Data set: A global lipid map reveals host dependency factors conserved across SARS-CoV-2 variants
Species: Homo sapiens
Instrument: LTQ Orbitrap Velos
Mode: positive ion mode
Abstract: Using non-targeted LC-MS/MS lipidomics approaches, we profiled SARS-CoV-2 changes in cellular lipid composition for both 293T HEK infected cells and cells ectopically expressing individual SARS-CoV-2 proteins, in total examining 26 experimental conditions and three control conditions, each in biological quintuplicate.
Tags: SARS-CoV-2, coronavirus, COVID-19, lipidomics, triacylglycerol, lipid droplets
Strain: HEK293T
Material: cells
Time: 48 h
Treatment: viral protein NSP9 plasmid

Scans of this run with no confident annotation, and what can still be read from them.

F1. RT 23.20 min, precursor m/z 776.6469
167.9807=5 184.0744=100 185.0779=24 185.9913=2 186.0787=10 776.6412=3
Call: Likely the lipid PC O-36:1 (C44H88NO7P, [M+H]+). The selected precursor is its M+2 isotope peak. (p = 0.76)

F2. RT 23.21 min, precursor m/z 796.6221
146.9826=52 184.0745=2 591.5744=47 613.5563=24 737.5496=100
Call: Best ion formula, uncertain: C44H88NNaO7P+. Likely class: Glycerophospholipids. (p = 0.80).
Peaks: 146.9826 C2H5NaO4P+; 591.5744 C39H75O3+; 613.5563 C39H74NaO3+; 737.5496 C41H79NaO7P+

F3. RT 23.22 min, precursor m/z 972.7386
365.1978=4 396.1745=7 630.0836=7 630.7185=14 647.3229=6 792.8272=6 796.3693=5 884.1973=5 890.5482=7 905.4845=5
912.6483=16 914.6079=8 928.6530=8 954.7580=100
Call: The ion is C54H102NO13+. This scan alone may not settle the call.

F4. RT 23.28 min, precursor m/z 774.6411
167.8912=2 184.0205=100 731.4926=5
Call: Best ion formula, uncertain: C44H89NO7P+. This scan alone may not settle the call. Much of the strong signal is not assigned to this ion.

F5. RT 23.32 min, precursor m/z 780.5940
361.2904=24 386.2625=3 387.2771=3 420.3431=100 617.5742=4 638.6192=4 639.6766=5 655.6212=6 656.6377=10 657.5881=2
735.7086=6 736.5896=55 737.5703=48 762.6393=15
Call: Best ion formula, uncertain: C45H83NO7P+. This scan alone may not settle the call.

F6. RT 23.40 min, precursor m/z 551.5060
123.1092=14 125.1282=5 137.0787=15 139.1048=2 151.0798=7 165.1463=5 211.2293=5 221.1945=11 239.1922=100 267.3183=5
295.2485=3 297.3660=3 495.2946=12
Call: The ion is C35H67O4+. This scan alone may not settle the call. Much of the strong signal is not assigned to this ion.

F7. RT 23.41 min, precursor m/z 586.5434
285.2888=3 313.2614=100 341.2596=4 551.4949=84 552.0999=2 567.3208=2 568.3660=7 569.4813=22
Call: Best ion formula, uncertain: C35H72NO5+.

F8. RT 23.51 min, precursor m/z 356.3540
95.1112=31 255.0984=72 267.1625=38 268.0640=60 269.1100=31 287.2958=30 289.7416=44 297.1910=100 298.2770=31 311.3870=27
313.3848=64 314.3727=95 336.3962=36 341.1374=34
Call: The ion is C22H46NO2+. Much of the strong signal is not assigned to this ion.

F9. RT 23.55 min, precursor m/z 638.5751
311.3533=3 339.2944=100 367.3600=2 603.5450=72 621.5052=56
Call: Best ion formula, uncertain: C39H76NO5+.

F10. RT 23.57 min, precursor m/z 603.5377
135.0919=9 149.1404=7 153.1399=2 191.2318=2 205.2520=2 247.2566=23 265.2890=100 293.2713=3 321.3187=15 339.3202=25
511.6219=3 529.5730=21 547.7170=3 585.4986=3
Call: Best ion formula, uncertain: C39H71O4+.

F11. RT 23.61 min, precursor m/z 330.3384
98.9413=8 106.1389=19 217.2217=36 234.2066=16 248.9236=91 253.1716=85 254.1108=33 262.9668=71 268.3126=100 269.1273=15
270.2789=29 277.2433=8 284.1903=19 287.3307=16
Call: The ion is C20H44NO2+. Much of the strong signal is not assigned to this ion.

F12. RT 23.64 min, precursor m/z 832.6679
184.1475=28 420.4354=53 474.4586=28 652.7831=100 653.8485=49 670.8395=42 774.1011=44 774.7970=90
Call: Best ion formula, uncertain: C48H91NNaO8+. This ion alone may not settle the call.

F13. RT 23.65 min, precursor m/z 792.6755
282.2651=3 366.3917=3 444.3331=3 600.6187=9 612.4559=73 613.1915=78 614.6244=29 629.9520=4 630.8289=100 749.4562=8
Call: The ion is C48H90NO7+. This scan alone may not settle the call. Much of the strong signal is not assigned to this ion.

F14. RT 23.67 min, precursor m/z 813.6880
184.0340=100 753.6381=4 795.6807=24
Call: Best ion formula, uncertain: C47H94N2O6P+. This scan alone may not settle the call. Much of the strong signal is not assigned to this ion.

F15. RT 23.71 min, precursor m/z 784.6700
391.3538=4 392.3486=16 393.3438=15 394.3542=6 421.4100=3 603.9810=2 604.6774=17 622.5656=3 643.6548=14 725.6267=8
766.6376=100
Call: Likely the lipid HexCer 40:1;O2 (C46H89NO8, [M+H]+). This scan alone may not settle the call. (p = 0.79).
Peaks: 604.6774 C42H86N+; 766.6376 C46H86O8+•
